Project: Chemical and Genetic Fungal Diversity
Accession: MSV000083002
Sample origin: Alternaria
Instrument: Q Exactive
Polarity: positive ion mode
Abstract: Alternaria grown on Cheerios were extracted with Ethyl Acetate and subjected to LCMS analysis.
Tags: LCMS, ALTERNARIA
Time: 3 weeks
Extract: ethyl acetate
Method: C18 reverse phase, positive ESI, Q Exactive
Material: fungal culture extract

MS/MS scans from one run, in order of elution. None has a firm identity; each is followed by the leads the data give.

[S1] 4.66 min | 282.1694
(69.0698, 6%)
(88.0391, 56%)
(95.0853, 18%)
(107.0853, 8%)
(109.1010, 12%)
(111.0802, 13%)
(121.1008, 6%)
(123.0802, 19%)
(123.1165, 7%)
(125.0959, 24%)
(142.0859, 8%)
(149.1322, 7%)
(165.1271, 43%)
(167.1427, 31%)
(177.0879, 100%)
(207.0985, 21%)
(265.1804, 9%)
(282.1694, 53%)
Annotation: Ion formula C15H24NO4+; adduct and structure open. Confidence 0.91.
Peak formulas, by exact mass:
- 69.0698: C5H9+
- 88.0391: C3H6NO2+ (C12H18O2 lost)
- 95.0853: C7H11+ (C8H13NO4 lost)
- 107.0853: C8H11+ (C7H13NO4 lost)
- 109.1010: C8H13+ (C7H11NO4 lost)
- 111.0802: C7H11O+ (C8H13NO3 lost)
- 123.0802: C8H11O+ (C7H13NO3 lost)
- 123.1165: C9H15+ (C6H9NO4 lost)
- 125.0959: C8H13O+ (C7H11NO3 lost)
- 142.0859: C7H12NO2+ (C8H12O2 lost)
- 149.1322: C11H17+ (C4H7NO4 lost)
- 165.1271: C11H17O+ (C4H7NO3 lost)
- 167.1427: C11H19O+ (C4H5NO3 lost)
- 282.1694: precursor

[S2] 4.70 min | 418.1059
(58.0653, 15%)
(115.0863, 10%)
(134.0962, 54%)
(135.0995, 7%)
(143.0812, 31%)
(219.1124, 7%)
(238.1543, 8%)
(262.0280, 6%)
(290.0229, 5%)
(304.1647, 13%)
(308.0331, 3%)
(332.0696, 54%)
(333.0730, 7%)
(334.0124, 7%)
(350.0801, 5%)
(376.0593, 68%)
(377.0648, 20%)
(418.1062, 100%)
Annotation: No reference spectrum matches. Candidate ion formulas, none certain: C19H20N3O6S+ 0.83. The first would be C19H19N3O6S as [M+H]+. If C19H20N3O6S+: assigned ions: 376.0593 C16H14N3O6S+, 350.0801 C15H16N3O5S+, 334.0124 C13H8N3O6S+, 332.0696 C15H14N3O4S+, 308.0331 C12H10N3O5S+, 290.0229 C12H8N3O4S+, 262.0280 C11H8N3O3S+, 219.1124 C12H15N2O2+, 143.0812 C6H11N2O2+, 134.0962 C9H12N+, 115.0863 C5H11N2O+, 58.0653 C3H8N+. Precursor loses C3H6 to 376.0593.

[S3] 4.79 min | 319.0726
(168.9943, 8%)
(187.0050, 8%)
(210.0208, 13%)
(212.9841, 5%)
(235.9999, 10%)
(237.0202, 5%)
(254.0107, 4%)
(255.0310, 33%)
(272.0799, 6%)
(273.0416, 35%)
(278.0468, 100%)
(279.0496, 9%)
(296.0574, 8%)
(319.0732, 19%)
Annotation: Likely iron adduct ion: FeC14H19N2O3+. Confidence 0.60.

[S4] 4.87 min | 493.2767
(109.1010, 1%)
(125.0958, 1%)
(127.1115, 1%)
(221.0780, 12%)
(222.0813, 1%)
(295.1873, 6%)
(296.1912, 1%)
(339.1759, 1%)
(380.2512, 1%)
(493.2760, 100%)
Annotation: Best ion formula, uncertain: C25H42NaO8+. Confidence 0.51.
Peak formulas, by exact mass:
- 109.1010: C8H13+
- 125.0958: C8H13O+
- 127.1115: C8H15O+
- 221.0780: C10H14NaO4+
- 295.1873: C15H28NaO4+ (C10H14O4 lost)
- 493.2760: precursor

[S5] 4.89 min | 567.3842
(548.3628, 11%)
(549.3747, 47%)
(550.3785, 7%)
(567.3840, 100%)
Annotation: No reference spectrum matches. Candidate ion formulas, none certain: C27H55N2O10+ 0.57; C30H56NaO8+ 0.18. The first would be C27H54N2O10 as [M+H]+. Precursor loses H2O to 549.3747.

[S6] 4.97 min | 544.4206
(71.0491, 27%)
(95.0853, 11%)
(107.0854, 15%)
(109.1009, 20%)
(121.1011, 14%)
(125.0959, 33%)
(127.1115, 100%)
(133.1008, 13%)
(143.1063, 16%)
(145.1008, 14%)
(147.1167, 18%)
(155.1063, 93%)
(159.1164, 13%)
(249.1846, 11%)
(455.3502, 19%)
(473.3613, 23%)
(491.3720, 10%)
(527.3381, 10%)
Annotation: Best ion formula, uncertain: C30H58NO7+. Another ion of the same compound would help confirm this. Confidence 0.60.
Peak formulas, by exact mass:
- 71.0491: C4H7O+
- 95.0853: C7H11+
- 107.0854: C8H11+
- 109.1009: C8H13+
- 125.0959: C8H13O+
- 127.1115: C8H15O+
- 133.1008: C10H13+
- 143.1063: C8H15O2+
- 145.1008: C11H13+
- 147.1167: C11H15+
- 155.1063: C9H15O2+
- 159.1164: C12H15+
- 249.1846: C16H25O2+
- 455.3502: C30H47O3+ (H11NO4 lost)
- 473.3613: C30H49O4+ (H9NO3 lost)
- 491.3720: C30H51O5+ (2 H2O + NH3 lost)

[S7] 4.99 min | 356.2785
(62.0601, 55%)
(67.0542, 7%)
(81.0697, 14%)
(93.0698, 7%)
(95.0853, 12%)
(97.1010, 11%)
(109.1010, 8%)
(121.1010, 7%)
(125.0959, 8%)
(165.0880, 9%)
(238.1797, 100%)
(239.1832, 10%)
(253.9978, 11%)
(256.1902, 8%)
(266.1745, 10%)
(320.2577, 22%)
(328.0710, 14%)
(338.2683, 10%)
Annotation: C20H38NO4+; most likely C20H37NO4 as [M+H]+. No structure assigned. Likely class: Organonitrogen compounds. Confidence 0.90.
Peak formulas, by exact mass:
- 62.0601: C2H8NO+
- 67.0542: C5H7+
- 81.0697: C6H9+
- 93.0698: C7H9+
- 95.0853: C7H11+
- 97.1010: C7H13+
- 109.1010: C8H13+
- 125.0959: C8H13O+
- 238.1797: C14H24NO2+ (C6H14O2 lost)
- 256.1902: C14H26NO3+ (C6H12O lost)
- 320.2577: C20H34NO2+ (2 H2O lost)
- 338.2683: C20H36NO3+ (H2O lost)

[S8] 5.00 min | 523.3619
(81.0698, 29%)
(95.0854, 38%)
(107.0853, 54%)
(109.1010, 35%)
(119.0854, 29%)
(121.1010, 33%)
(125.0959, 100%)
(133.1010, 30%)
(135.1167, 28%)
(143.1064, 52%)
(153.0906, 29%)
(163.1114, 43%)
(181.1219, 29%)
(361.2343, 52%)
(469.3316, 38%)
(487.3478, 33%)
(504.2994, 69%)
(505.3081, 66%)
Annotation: C30H51O7+; most likely C30H50O7 as [M+H]+. No structure assigned. Likely class: Prenol lipids. Confidence 0.88.
Peak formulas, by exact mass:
- 81.0698: C6H9+
- 95.0854: C7H11+
- 107.0853: C8H11+
- 109.1010: C8H13+
- 119.0854: C9H11+
- 125.0959: C8H13O+
- 133.1010: C10H13+
- 135.1167: C10H15+
- 143.1064: C8H15O2+
- 153.0906: C9H13O2+
- 163.1114: C11H15O+
- 181.1219: C11H17O2+
- 469.3316: C30H45O4+ (3 H2O lost)

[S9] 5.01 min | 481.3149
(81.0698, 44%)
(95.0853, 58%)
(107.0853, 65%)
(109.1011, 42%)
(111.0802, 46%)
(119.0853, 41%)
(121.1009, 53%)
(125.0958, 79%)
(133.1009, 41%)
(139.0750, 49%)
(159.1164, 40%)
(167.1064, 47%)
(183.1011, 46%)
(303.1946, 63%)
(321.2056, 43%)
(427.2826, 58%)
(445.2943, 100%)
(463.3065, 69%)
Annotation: C27H45O7+; most likely C27H44O7 as [M+H]+. No structure assigned. Confidence 0.78.
Peak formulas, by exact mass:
- 81.0698: C6H9+
- 95.0853: C7H11+
- 107.0853: C8H11+
- 109.1011: C8H13+
- 111.0802: C7H11O+
- 119.0853: C9H11+
- 125.0958: C8H13O+
- 133.1009: C10H13+
- 139.0750: C8H11O2+
- 159.1164: C12H15+
- 167.1064: C10H15O2+
- 183.1011: C10H15O3+
- 303.1946: C19H27O3+ (C8H18O4 lost)
- 321.2056: C19H29O4+ (C8H16O3 lost)
- 427.2826: C27H39O4+ (3 H2O lost)
- 445.2943: C27H41O5+ (2 H2O lost)

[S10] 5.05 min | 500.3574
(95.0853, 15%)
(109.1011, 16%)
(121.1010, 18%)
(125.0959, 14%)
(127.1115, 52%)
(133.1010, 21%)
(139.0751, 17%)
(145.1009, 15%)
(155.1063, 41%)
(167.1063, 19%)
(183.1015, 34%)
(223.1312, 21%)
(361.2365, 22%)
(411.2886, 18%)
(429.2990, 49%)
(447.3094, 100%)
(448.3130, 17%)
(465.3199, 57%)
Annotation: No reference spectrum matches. Candidate ion formulas, none certain: C27H50NO7+ 0.64. If C27H50NO7+: peaks explained: 465.3199 C27H45O6+, 447.3094 C27H43O5+, 429.2990 C27H41O4+, 411.2886 C27H39O3+, 183.1015 C10H15O3+, 167.1063 C10H15O2+, 155.1063 C9H15O2+, 145.1009 C11H13+, 139.0751 C8H11O2+, 133.1010 C10H13+, 127.1115 C8H15O+, 125.0959 C8H13O+, 109.1011 C8H13+, 95.0853 C7H11+. Precursor loses H2O + NH3 to 465.3199.

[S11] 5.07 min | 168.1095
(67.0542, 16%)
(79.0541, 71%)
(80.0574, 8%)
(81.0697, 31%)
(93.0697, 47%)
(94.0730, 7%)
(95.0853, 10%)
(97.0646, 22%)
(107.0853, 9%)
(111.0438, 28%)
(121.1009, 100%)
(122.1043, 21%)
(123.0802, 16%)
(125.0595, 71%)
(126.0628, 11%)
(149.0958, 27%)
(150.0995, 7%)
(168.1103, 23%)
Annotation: C10H15O2+; most likely C10H14O2 as [M+H]+. No structure assigned. The selected precursor is its M+1 isotope peak. Confidence 0.73.

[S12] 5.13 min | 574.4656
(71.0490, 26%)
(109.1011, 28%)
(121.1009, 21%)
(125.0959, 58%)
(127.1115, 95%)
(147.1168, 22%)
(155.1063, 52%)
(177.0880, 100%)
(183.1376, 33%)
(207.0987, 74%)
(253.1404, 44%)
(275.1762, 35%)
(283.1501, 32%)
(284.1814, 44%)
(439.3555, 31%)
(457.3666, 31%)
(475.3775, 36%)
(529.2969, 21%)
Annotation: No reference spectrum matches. Formula: undetermined. Low-mass fragments fit 155.1063 C9H15O2+, 147.1168 C11H15+, 127.1115 C8H15O+, 125.0959 C8H13O+, 109.1011 C8H13+, 71.0490 C4H7O+.

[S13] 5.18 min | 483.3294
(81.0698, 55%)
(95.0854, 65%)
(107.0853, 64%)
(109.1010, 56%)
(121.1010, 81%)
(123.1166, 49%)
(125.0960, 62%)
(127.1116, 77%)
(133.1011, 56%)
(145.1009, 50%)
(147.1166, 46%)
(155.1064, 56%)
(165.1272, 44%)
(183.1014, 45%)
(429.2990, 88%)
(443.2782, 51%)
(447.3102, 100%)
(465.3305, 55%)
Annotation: Best ion formula, uncertain: C27H47O7+. Another ion of the same compound would help confirm this. Confidence 0.52.
Peak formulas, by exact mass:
- 81.0698: C6H9+
- 95.0854: C7H11+
- 107.0853: C8H11+
- 109.1010: C8H13+
- 123.1166: C9H15+
- 125.0960: C8H13O+
- 127.1116: C8H15O+
- 133.1011: C10H13+
- 145.1009: C11H13+
- 147.1166: C11H15+
- 155.1064: C9H15O2+
- 165.1272: C11H17O+
- 183.1014: C10H15O3+
- 429.2990: C27H41O4+ (3 H2O lost)
- 447.3102: C27H43O5+ (2 H2O lost)

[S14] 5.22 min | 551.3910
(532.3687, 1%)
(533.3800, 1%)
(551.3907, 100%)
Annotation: Best ion formula, uncertain: C30H56NaO7+. A better scan would help confirm this. Confidence 0.86.
Peak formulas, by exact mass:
- 533.3800: C30H54NaO6+ (H2O lost)
- 551.3907: precursor
Possible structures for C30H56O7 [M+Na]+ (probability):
- Cryptocaryol A, CCCCCCCCCCCCCCCC(O)CC(O)CC(O)CC(O)CC(O)CC1CC=CC(=O)O1: 0.12
- none of these: 0.88

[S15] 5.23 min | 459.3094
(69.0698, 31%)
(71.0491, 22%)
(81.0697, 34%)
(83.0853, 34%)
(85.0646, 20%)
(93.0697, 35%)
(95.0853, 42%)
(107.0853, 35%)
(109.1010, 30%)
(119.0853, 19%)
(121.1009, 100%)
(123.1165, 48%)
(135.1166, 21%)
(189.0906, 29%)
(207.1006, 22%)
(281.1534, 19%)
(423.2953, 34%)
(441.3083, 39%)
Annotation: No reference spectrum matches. Formula: undetermined. Low-mass fragments fit 135.1166 C10H15+, 123.1165 C9H15+, 119.0853 C9H11+, 109.1010 C8H13+, 107.0853 C8H11+, 95.0853 C7H11+, 93.0697 C7H9+, 85.0646 C5H9O+, 83.0853 C6H11+, 81.0697 C6H9+, 71.0491 C4H7O+, 69.0698 C5H9+.

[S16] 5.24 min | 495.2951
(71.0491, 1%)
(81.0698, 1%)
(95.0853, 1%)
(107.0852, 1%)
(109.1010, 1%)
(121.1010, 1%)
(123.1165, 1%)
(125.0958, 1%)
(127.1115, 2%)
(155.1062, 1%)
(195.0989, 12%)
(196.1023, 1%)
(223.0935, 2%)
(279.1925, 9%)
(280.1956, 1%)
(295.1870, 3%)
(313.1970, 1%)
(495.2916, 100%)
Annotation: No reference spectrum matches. Formula: undetermined. Low-mass fragments fit 155.1062 C9H15O2+, 127.1115 C8H15O+, 125.0958 C8H13O+, 123.1165 C9H15+, 109.1010 C8H13+, 107.0852 C8H11+, 95.0853 C7H11+, 81.0698 C6H9+, 71.0491 C4H7O+.

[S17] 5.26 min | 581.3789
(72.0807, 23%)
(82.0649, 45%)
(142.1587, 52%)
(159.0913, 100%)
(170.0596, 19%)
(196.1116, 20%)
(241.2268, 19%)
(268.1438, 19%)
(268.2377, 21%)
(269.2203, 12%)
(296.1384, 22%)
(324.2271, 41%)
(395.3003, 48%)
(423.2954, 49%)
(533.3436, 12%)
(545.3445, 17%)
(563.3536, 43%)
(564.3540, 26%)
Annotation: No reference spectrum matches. Candidate ion formulas, none certain: C32H49N6O4+ 0.18. Precursor loses NH3 to 564.3540. Low-mass fragments fit 159.0913 C10H11N2+, 142.1587 C9H20N+, 82.0649 C5H8N+, 72.0807 C4H10N+.

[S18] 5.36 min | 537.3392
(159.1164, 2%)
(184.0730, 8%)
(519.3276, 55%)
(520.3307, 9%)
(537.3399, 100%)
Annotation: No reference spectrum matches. Formula: undetermined.

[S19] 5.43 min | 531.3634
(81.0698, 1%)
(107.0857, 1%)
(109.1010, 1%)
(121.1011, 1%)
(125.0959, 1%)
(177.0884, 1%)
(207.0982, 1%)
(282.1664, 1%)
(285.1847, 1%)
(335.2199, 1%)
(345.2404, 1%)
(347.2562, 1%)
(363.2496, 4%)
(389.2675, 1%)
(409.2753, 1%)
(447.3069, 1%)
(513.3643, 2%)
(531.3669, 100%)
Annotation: C30H52NaO6+; most likely C30H52O6 as [M+Na]+. No structure assigned. Confidence 0.87.
Peak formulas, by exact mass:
- 81.0698: C6H9+
- 107.0857: C8H11+
- 109.1010: C8H13+
- 125.0959: C8H13O+
- 177.0884: C9H14NaO2+
- 207.0982: C10H16NaO3+
- 285.1847: C19H25O2+
- 335.2199: C20H31O4+ (C10H21NaO2 lost)
- 345.2404: C20H34NaO3+ (C10H18O3 lost)
- 347.2562: C20H36NaO3+ (C10H16O3 lost)
- 363.2496: C20H36NaO4+ (C10H16O2 lost)
- 389.2675: C24H37O4+ (C6H15NaO2 lost)
- 447.3069: C25H44NaO5+ (C5H8O lost)
- 531.3669: precursor

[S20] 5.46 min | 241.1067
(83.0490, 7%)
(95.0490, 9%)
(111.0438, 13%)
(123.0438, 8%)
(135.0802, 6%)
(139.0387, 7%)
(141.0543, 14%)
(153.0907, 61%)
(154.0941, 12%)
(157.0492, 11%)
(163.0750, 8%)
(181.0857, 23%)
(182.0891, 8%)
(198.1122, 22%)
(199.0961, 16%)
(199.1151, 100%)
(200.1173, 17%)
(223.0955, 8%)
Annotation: C12H17O5+; most likely C12H16O5 as [M+H]+. No structure assigned. Some main peaks are unassigned, so the spectrum may be mixed.

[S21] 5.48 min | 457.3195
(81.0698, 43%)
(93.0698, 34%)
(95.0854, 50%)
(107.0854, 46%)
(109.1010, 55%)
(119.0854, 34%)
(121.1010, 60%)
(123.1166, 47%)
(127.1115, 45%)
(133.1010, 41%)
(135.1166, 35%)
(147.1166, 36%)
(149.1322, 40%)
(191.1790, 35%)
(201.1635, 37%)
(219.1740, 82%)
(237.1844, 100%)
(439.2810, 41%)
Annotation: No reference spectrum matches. Candidate ion formulas, none certain: C23H45N4O3S+ 0.46. Low-mass fragments fit 149.1322 C11H17+, 147.1166 C11H15+, 135.1166 C10H15+, 133.1010 C10H13+, 127.1115 C8H15O+, 123.1166 C9H15+, 119.0854 C9H11+, 109.1010 C8H13+, 107.0854 C8H11+, 95.0854 C7H11+, 93.0698 C7H9+, 81.0698 C6H9+.

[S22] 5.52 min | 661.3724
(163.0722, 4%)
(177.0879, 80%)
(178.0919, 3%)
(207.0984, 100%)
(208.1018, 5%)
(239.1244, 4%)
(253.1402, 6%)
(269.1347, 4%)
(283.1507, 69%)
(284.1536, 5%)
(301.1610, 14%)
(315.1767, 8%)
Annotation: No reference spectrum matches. Formula: undetermined.

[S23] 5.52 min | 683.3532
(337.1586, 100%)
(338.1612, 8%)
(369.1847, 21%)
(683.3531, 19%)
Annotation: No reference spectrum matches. Formula: undetermined.

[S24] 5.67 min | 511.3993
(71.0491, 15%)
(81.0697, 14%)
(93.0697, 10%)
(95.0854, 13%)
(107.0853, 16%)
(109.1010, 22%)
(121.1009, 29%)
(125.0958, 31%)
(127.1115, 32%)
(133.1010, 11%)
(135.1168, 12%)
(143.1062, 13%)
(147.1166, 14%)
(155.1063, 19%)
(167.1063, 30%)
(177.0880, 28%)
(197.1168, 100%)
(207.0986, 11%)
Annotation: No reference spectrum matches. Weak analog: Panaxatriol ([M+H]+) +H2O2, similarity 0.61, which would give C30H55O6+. Candidate ion formulas, none certain: C30H55O6+ 0.34. Low-mass fragments fit 155.1063 C9H15O2+, 147.1166 C11H15+, 143.1062 C8H15O2+, 135.1168 C10H15+, 133.1010 C10H13+, 127.1115 C8H15O+, 125.0958 C8H13O+, 109.1010 C8H13+, 107.0853 C8H11+, 95.0854 C7H11+, 93.0697 C7H9+, 81.0697 C6H9+, 71.0491 C4H7O+.

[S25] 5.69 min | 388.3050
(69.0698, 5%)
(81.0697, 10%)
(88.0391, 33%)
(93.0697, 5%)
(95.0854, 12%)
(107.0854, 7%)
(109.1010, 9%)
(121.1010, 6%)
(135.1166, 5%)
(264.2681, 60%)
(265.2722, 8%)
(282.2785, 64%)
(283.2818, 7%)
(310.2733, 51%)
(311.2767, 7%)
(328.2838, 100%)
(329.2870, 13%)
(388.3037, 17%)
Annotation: C21H42NO5+; most likely C21H41NO5 as [M+H]+. No structure assigned. Confidence 0.80.
Peak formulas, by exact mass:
- 69.0698: C5H9+
- 81.0697: C6H9+
- 88.0391: C3H6NO2+
- 93.0697: C7H9+
- 95.0854: C7H11+
- 107.0854: C8H11+
- 109.1010: C8H13+
- 135.1166: C10H15+
- 264.2681: C18H34N+ (C3H8O5 lost)
- 282.2785: C18H36NO+ (C3H6O4 lost)
- 310.2733: C19H36NO2+ (C2H6O3 lost)
- 328.2838: C19H38NO3+ (C2H4O2 lost)
- 388.3037: precursor
